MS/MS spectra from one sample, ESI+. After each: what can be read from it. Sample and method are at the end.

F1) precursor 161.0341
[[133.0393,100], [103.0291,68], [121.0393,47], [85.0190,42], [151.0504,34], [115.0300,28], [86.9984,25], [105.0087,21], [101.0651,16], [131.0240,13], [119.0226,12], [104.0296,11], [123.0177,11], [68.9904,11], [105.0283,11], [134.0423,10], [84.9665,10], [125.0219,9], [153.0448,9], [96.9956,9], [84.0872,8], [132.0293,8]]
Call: Losses from the precursor: CO to 133.0393, CH2O to 131.0240, C2H2O to 119.0226. Candidate ion formulas, none certain: C8H5N2O2+, score 0.50. If right, neutral C8H4N2O2, [M+H]+. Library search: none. Observed at 20 s.

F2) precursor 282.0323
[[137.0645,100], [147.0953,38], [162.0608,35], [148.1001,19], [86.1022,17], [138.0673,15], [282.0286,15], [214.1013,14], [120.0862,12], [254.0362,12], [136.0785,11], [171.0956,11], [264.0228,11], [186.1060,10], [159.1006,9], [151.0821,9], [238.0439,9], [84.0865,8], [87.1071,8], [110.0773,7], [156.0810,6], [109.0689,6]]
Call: Losses from the precursor: H2O to 264.0228, CO to 254.0362. No formula scored well. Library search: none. Observed at 161 s.

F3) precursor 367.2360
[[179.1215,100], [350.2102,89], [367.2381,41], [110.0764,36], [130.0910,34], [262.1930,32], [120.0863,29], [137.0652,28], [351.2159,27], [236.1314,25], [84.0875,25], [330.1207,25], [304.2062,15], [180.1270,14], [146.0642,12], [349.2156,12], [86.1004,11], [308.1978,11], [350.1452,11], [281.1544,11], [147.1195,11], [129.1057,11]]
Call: Losses from the precursor: NH3 to 350.2102. No formula scored well. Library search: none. Observed at 179 s.

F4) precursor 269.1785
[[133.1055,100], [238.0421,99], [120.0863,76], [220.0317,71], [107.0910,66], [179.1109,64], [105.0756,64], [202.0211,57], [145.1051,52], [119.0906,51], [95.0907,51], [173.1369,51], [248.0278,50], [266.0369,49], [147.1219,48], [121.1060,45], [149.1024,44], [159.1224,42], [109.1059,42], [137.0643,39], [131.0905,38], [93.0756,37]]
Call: Tentative composition C15H25O4+. This scan alone may not settle the call. Some main peaks are unassigned, so the spectrum may be mixed. Observed at 186 s.

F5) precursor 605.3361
[[244.1332,100], [187.1496,31] "C14H19+", [341.1740,27] "C16H25N2O6+", [215.1436,26] "C15H19O+", [323.1649,24], [295.1678,23] "C15H23N2O4+", [313.1792,23], [147.0812,21] "C10H11O+", [229.1604,20] "C16H21O+", [359.1855,19] "C16H27N2O7+", [349.1984,17] "C15H29N2O7+", [245.1343,16], [236.1149,16] "C9H18NO6+", [391.2024,16], [293.1521,15] "C15H21N2O4+", [279.1372,14], [331.1892,14] "C15H27N2O6+", [265.1585,14], [520.2839,13], [116.0755,13], [249.1279,13] "C18H17O+", [86.1026,12]]
Call: Tentative composition C27H49N4O11+. This scan alone may not settle the call. (p = 0.66). Observed at 208 s.

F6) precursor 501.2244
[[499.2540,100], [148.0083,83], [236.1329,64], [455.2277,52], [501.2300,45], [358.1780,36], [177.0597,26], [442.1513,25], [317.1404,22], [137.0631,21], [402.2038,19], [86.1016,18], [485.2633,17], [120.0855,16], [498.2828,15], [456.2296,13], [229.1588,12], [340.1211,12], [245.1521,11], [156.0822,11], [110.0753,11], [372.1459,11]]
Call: Losses from the precursor: C3H9N to 442.1513. Small ions: 156.0822 C11H10N+. No formula scored well. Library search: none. Observed at 221 s.

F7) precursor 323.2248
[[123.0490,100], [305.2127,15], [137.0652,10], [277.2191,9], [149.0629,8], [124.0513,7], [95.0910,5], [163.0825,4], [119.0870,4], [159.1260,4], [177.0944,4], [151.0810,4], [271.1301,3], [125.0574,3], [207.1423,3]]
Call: Losses from the precursor: H2O to 305.2127. Candidate ion formulas, none certain: C16H35O4S+, score 0.08. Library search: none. Observed at 362 s.

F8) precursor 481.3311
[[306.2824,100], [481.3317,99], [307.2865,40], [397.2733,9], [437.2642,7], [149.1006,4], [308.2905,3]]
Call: Candidate ion formulas, none certain: C26H45N2O6+, score 0.31. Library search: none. Observed at 370 s.

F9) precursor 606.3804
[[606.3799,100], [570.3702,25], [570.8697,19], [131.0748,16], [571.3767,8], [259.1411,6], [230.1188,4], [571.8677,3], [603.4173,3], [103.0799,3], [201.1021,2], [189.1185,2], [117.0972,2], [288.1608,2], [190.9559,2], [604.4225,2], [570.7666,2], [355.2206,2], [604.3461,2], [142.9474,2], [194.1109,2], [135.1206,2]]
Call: No formula scored well. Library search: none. Observed at 412 s.

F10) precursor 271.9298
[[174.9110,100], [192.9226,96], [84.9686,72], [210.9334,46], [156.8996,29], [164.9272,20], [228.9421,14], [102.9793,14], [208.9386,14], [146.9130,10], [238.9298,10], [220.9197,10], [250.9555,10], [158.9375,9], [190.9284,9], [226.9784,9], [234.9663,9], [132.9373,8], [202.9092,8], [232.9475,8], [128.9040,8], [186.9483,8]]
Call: Likely inorganic or metal-containing ion. (p = 0.80). Observed at 751 s.

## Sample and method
Source: Mus musculus
MS platform: impact
Study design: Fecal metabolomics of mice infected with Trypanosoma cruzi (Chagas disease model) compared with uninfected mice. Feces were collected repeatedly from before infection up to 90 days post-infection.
Sample metadata: health: Chagas disease (infected); latitude and longitude as deposited: 32.84 N, 117.26 W; method: LC-MS C18 positive ESI, maXis Impact; infection phase: post; material: feces; treatment: Trypanosoma cruzi infection (CL+Luc); time: day 10 post-infection; extract: 50% methanol
